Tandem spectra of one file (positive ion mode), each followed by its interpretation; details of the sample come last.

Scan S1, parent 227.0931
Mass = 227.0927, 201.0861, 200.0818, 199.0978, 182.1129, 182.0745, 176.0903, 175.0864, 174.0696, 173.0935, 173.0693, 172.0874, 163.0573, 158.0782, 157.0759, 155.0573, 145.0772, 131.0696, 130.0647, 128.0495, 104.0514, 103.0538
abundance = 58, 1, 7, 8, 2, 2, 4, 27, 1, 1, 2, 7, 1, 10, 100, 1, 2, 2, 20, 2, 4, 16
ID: C12H11N4O+; most likely C12H10N4O as [M+H]+. No structure assigned. It comes off at 258 s.
Peak assignments: m/z 103.0538 C8H7+ loss of C4H4N4O | m/z 130.0647 C9H8N+ loss of C3H3N3O | m/z 157.0759 C10H9N2+ loss of C2H2N2O | m/z 199.0978 C11H11N4+ loss of CO | m/z 200.0818 C11H10N3O+ loss of HCN | m/z 227.0927 precursor
Structure candidates for C12H10N4O [M+H]+, most likely first: Cc1cc2nc3nc[nH]c(=O)c3nc2cc1C (in silico) (17%) | other (83%)

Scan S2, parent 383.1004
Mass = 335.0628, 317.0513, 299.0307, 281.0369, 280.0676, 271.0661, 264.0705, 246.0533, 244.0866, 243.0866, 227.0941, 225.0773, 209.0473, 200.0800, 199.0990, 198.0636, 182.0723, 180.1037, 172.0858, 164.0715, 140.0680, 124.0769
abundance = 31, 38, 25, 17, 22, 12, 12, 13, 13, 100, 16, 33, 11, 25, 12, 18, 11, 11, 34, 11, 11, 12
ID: By mass alone: 172.0858 C10H10N3+. No confident formula. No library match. It comes off at 260 s.

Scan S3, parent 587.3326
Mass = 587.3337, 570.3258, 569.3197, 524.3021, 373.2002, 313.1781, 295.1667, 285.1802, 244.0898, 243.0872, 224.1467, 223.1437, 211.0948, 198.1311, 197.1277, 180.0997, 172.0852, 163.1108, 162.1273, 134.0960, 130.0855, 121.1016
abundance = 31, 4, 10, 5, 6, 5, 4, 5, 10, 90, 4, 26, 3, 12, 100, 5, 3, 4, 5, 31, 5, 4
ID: Precursor loses H2O to 569.3197. By mass alone: 134.0960 C9H12N+. No confident formula. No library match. It comes off at 263 s.

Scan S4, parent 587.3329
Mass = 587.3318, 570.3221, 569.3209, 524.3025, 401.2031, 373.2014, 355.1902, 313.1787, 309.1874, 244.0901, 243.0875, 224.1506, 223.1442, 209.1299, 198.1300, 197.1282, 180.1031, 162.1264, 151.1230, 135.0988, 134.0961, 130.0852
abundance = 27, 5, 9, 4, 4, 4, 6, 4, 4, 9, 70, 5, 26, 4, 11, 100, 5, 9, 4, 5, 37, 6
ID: By mass alone: 162.1264 C11H16N+, 134.0961 C9H12N+. No confident formula. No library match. It comes off at 264 s.

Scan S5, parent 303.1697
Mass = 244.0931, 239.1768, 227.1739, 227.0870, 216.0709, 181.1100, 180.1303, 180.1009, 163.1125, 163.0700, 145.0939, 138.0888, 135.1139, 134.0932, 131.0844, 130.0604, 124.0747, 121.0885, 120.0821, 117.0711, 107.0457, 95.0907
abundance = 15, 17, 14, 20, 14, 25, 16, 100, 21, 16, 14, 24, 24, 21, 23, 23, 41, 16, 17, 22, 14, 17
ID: Ion formula probably C17H23N2O3+. It comes off at 265 s.

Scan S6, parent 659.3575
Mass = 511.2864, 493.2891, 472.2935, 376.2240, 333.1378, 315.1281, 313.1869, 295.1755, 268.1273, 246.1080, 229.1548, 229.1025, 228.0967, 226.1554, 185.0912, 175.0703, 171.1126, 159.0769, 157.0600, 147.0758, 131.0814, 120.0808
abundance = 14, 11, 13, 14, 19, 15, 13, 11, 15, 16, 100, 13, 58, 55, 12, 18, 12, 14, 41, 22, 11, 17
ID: By mass alone: 157.0600 C6H9N2O3+, 147.0758 C5H11N2O3+, 120.0808 C8H10N+. Commonly read as 120.0808 (phenylalanine immonium), though other structures fit. No confident formula. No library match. It comes off at 266 s.

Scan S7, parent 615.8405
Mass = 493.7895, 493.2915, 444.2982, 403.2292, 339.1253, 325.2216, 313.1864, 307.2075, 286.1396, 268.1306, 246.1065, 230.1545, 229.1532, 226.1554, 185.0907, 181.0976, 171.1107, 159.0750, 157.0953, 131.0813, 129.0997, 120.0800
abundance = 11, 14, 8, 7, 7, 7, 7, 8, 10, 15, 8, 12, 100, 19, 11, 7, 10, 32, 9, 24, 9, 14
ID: By mass alone: 159.0750 C6H11N2O3+, 131.0813 C5H11N2O2+, 120.0800 C8H10N+. No confident formula. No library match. It comes off at 266 s.

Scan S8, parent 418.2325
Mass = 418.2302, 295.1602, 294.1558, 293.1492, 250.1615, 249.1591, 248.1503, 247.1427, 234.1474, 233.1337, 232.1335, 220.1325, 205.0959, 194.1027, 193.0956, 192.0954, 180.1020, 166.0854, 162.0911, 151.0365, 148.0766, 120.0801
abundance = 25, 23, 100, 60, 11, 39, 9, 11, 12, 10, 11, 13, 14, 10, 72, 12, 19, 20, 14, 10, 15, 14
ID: By mass alone: 120.0801 C8H10N+. No confident formula. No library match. It comes off at 271 s.

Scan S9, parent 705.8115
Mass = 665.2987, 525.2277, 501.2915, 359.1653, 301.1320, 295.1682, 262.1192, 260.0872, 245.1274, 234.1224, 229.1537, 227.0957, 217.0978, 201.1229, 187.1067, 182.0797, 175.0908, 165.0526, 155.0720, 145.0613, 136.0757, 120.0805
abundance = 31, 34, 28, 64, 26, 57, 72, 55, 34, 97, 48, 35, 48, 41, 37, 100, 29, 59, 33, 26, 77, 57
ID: By mass alone: 136.0757 C8H10NO+, 120.0805 C8H10N+. Commonly read as 136.0757 (tyrosine immonium), 120.0805 (phenylalanine immonium), though other structures fit. No confident formula. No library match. It comes off at 271 s.

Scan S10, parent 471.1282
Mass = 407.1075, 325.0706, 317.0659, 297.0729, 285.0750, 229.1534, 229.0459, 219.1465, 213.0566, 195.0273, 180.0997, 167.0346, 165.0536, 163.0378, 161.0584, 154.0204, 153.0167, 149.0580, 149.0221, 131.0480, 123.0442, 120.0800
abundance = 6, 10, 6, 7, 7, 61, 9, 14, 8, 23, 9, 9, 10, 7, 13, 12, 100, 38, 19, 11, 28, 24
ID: Precursor loses C6H10O4 to 325.0706. By mass alone: 123.0442 C7H7O2+, 120.0800 C8H10N+. Commonly read as 120.0800 (phenylalanine immonium), though other structures fit. No confident formula. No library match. It comes off at 275 s.

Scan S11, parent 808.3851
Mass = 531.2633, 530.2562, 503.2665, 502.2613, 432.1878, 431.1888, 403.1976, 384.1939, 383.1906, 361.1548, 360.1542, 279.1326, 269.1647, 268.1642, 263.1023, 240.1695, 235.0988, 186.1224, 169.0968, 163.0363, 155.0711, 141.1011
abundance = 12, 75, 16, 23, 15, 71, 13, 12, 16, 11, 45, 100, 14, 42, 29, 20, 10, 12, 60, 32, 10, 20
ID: No confident formula. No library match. It comes off at 275 s.

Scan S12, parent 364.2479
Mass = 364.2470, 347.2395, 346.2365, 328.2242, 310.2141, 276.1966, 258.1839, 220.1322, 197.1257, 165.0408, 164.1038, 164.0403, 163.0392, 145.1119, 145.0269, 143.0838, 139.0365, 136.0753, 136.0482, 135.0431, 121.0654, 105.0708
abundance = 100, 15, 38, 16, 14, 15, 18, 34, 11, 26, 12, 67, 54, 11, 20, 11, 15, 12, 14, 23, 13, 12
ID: Ion formula probably C21H34NO4+. It comes off at 277 s.

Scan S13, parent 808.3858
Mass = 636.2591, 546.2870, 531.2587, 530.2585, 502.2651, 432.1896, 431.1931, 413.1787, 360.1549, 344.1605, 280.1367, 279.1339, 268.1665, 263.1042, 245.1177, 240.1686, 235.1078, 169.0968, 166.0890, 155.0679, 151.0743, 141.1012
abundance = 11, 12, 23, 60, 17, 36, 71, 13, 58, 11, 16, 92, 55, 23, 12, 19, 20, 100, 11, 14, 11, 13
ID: No confident formula. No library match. It comes off at 278 s.

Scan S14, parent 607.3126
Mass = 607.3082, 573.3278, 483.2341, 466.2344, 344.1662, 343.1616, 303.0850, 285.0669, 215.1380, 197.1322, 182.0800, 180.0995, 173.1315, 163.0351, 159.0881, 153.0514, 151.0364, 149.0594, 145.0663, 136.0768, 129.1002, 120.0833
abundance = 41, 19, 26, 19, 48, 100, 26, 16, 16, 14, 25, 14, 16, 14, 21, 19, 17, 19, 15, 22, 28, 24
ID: Ion formula probably C33H43N4O7+. This scan alone may not settle the call. It comes off at 281 s.
Peak assignments: m/z 149.0594 C9H9O2+ | m/z 151.0364 C6H5N3O2+• | m/z 163.0351 C4H7N2O5+ | m/z 173.1315 C13H17+ | m/z 180.0995 C8H12N4O+• | m/z 182.0800 C9H12NO3+ | m/z 197.1322 C15H17+ | m/z 215.1380 C10H19N2O3+ | m/z 343.1616 C16H25NO7+• | m/z 466.2344 C31H32NO3+ loss of C2H11N3O4 | m/z 607.3082 precursor

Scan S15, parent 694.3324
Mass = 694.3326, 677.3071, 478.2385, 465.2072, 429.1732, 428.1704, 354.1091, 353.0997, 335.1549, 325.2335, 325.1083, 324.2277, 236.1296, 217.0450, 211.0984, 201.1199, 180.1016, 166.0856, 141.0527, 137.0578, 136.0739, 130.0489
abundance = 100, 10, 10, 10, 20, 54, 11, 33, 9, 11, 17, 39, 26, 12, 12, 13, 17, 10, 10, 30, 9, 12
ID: By mass alone: 130.0489 C5H8NO3+. Ranked ion formulas (unconfirmed): C37H48N3O10+ 0.36. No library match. It comes off at 282 s.

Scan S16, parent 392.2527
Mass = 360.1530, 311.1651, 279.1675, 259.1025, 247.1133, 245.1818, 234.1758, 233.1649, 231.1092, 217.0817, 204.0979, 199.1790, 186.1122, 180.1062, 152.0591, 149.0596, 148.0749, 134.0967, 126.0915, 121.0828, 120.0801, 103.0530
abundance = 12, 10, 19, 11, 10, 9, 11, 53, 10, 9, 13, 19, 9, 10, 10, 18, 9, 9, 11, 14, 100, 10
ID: C21H34N3O4+; most likely C21H33N3O4 as [M+H]+. No structure assigned. This scan alone may not settle the call. It comes off at 283 s.
Peak assignments: m/z 103.0530 C8H7+ | m/z 120.0801 C8H10N+ | m/z 126.0915 C7H12NO+ | m/z 134.0967 C9H12N+ | m/z 148.0749 C9H10NO+ | m/z 149.0596 C9H9O2+ | m/z 186.1122 C9H16NO3+ | m/z 199.1790 C11H23N2O+ loss of C10H11NO3
Structure candidates for C21H33N3O4 [M+H]+, most likely first: Phe-Leu-Leu, CC(C)CC(NC(=O)C(CC(C)C)NC(=O)C(N)Cc1ccccc1)C(=O)O (4%) | Leu-Leu-Phe, CC(C)CC(N)C(=O)NC(CC(C)C)C(=O)NC(Cc1ccccc1)C(=O)O (3%) | Ile-Phe-Leu, CCC(C)C(N)C(=O)NC(Cc1ccccc1)C(=O)NC(CC(C)C)C(=O)O (3%) | other (90%)

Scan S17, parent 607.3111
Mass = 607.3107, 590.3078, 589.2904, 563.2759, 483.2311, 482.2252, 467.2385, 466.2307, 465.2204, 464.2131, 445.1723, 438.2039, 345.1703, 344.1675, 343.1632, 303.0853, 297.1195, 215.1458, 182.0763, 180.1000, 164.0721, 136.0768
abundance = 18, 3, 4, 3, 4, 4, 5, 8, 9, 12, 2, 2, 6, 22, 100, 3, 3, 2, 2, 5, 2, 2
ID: C33H43N4O7+; most likely C33H42N4O7 as [M+H]+. No structure assigned. Likely class: Tetrapyrroles and derivatives. It comes off at 284 s.
Peak assignments: m/z 343.1632 C19H23N2O4+ | m/z 466.2307 C26H32N3O5+ loss of C7H11NO2 | m/z 482.2252 C26H32N3O6+ loss of C7H11NO | m/z 607.3107 precursor

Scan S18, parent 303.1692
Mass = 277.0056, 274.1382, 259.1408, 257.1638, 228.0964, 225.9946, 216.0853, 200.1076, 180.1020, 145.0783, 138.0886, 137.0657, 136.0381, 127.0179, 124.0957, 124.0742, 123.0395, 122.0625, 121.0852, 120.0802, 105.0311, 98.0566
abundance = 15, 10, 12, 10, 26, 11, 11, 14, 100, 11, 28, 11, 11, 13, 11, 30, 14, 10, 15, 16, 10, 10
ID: Ion formula probably C17H23N2O3+. This scan alone may not settle the call. It comes off at 284 s.

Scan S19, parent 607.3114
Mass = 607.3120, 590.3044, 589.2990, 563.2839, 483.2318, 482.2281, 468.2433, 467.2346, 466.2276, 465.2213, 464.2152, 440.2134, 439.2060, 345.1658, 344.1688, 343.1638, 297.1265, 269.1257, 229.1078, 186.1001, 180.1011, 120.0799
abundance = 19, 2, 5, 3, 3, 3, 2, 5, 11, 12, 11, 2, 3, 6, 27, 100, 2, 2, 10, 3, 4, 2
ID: C33H43N4O7+; most likely C33H42N4O7 as [M+H]+. No structure assigned. Likely class: Tetrapyrroles and derivatives. It comes off at 286 s.
Peak assignments: m/z 229.1078 C12H13N4O+ | m/z 343.1638 C19H23N2O4+ | m/z 464.2152 C26H30N3O5+ loss of C7H13NO2 | m/z 465.2213 C26H31N3O5+• | m/z 589.2990 C33H41N4O6+ loss of H2O | m/z 607.3120 precursor

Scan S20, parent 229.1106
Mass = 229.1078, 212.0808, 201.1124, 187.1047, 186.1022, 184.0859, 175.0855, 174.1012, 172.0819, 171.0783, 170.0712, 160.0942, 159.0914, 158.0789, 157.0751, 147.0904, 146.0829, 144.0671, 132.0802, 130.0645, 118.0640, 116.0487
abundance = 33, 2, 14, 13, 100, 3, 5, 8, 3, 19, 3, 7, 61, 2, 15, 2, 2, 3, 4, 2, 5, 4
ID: No confident formula. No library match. It comes off at 287 s.

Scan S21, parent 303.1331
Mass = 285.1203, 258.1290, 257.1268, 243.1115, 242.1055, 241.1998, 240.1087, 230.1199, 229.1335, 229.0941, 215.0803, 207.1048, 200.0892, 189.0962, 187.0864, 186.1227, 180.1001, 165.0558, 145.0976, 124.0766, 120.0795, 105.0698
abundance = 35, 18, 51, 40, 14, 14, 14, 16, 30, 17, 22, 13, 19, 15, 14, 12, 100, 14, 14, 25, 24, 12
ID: C16H19N2O4+; most likely C16H18N2O4 as [M+H]+. No structure assigned. It comes off at 295 s.
Peak assignments: m/z 105.0698 C8H9+ loss of C8H10N2O4 | m/z 120.0795 C8H10N+ loss of C8H9NO4 | m/z 165.0558 C12H7N+• | m/z 180.1001 C10H14NO2+ loss of C6H5NO2 | m/z 187.0864 C11H11N2O+ loss of C5H8O3 | m/z 215.0803 C12H11N2O2+ loss of C4H8O2 | m/z 229.1335 C14H17N2O+ loss of C2H2O3 | m/z 240.1087 C11H16N2O4+• | m/z 243.1115 C14H15N2O2+ loss of C2H4O2 | m/z 257.1268 C15H17N2O2+ loss of CH2O2

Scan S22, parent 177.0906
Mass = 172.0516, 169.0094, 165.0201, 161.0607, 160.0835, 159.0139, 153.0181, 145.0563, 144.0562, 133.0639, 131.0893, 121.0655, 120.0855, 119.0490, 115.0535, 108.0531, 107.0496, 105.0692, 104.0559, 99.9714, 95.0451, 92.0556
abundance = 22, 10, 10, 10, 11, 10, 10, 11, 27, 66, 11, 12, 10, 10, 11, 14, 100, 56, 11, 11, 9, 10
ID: C11H13O2+; most likely C11H12O2 as [M+H]+. No structure assigned. It comes off at 300 s.
Peak assignments: m/z 105.0692 C8H9+ loss of C3H4O2 | m/z 107.0496 C7H7O+ loss of C4H6O | m/z 115.0535 C9H7+ loss of C2H6O2 | m/z 119.0490 C8H7O+ loss of C3H6O | m/z 133.0639 C9H9O+ loss of C2H4O | m/z 144.0562 C10H8O+•
Structure candidates for C11H12O2 [M+H]+, most likely first: 2-[(E)-2-phenylethenyl]-1,3-dioxolane, C(=CC1OCCO1)c1ccccc1 (7%) | 5-(4-hydroxyphenyl)pent-4-en-2-one, CC(=O)CC=Cc1ccc(O)cc1 (5%) | other (88%)

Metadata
The study covers: Homo sapiens, Rattus norvegicus
Instrument: maXis
Preparation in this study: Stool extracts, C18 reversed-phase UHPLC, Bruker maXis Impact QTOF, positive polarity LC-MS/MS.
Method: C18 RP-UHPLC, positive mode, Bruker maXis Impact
Material: stool
Dataset: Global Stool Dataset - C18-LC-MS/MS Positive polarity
Tags: Stool
MassIVE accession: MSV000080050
